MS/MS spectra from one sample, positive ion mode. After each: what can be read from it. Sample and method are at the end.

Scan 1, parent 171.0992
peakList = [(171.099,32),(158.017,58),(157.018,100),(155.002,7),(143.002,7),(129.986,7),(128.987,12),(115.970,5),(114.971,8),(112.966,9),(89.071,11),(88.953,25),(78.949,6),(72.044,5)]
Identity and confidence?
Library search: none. Formula: undetermined. Elutes at 6.6 min.

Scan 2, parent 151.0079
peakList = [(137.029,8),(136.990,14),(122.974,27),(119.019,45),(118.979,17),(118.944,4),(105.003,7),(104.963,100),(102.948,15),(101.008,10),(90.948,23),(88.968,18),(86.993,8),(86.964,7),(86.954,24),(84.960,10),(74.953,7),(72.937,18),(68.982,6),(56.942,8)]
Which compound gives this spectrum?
Likely inorganic or metal-containing ion. Estimated probability 0.80. Elutes at 6.6 min.

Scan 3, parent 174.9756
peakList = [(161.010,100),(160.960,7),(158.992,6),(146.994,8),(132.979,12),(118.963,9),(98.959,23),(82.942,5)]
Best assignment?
Likely inorganic or metal-containing ion. Estimated probability 0.80. Elutes at 6.6 min.

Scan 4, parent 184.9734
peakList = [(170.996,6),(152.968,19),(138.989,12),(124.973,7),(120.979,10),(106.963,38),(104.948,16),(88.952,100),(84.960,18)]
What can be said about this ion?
Likely inorganic or metal-containing ion. Estimated probability 0.80. Elutes at 6.6 min.

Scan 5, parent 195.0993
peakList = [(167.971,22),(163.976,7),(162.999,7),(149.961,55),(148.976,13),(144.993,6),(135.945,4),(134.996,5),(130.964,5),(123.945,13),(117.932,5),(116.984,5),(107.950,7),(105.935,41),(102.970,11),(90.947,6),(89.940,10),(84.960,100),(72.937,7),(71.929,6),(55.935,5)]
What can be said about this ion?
Likely inorganic or metal-containing ion. Estimated probability 0.80. Elutes at 6.6 min.

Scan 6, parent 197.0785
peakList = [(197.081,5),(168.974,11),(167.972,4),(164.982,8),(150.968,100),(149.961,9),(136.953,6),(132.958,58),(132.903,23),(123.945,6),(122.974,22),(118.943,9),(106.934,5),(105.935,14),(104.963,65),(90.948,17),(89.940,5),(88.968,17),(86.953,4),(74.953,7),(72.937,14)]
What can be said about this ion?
Likely inorganic or metal-containing ion. Estimated probability 0.80. Elutes at 6.6 min.

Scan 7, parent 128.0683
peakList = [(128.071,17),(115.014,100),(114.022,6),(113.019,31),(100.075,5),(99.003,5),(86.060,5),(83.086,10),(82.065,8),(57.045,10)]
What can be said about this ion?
Composition C4H11NNaO2+; not identified further. Another ion of the same compound would help confirm this. Some main peaks are unassigned, so the spectrum may be mixed. Elutes at 6.6 min.

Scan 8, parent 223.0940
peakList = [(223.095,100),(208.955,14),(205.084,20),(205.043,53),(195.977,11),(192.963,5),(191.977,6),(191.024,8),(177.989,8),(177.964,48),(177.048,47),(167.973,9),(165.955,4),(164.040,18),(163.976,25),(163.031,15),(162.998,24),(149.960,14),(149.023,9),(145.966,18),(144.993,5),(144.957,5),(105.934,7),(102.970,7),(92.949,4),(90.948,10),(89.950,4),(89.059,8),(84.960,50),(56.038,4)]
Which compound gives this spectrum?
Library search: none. Formula: undetermined. Neutral losses: H2O to 205.084. Elutes at 6.6 min.

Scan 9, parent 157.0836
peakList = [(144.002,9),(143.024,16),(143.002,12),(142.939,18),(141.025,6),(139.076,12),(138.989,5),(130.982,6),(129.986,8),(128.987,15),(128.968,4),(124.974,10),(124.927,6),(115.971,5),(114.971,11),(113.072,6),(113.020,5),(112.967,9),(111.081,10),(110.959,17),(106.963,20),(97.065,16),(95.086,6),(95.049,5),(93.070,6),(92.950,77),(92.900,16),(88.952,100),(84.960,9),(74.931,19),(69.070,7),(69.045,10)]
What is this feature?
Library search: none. Formula: undetermined. Elutes at 6.6 min.

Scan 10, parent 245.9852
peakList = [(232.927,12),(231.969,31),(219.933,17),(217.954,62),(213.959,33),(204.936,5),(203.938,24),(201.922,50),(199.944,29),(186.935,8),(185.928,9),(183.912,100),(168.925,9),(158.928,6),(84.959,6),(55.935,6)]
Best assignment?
Likely inorganic or metal-containing ion. Estimated probability 0.80. Elutes at 6.6 min.

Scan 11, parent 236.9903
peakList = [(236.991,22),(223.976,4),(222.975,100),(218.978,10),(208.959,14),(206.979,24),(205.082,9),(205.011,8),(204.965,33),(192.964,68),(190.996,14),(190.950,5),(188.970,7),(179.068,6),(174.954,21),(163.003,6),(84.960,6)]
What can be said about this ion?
Likely inorganic or metal-containing ion. Estimated probability 0.80. Elutes at 6.7 min.

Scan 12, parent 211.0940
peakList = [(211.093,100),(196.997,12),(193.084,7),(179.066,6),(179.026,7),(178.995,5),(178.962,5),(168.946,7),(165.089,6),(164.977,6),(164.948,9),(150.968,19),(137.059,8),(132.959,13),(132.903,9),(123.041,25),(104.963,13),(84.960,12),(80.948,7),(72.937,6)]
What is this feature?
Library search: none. Formula: undetermined. Neutral losses: H2O to 193.084, CH2O2 to 165.089. Elutes at 6.7 min.

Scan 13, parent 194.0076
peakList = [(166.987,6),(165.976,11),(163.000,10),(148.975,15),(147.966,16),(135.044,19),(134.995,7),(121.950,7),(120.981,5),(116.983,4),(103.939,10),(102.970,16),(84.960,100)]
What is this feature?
Likely inorganic or metal-containing ion. Estimated probability 0.80. Elutes at 6.7 min.

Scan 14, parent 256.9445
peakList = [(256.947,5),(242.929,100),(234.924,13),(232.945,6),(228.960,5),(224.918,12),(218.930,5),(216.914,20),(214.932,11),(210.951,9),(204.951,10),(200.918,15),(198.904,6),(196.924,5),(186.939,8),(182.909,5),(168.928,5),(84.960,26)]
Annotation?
Likely inorganic or metal-containing ion. Estimated probability 0.80. Elutes at 6.7 min.

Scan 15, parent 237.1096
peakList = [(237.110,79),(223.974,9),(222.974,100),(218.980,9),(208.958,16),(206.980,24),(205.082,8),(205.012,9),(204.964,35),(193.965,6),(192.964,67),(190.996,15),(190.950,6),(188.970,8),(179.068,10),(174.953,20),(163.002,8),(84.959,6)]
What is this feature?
Likely inorganic or metal-containing ion. Estimated probability 0.80. Elutes at 6.7 min.

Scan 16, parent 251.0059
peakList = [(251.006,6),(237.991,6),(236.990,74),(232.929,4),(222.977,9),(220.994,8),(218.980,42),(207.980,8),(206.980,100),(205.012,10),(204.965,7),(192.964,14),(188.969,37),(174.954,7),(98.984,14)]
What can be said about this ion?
Likely inorganic or metal-containing ion. Estimated probability 0.80. Elutes at 6.7 min.

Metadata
Organism: Mus musculus
Mass spectrometer: Q Exactive HF
Sample metadata: material: pancreatic islets
Title: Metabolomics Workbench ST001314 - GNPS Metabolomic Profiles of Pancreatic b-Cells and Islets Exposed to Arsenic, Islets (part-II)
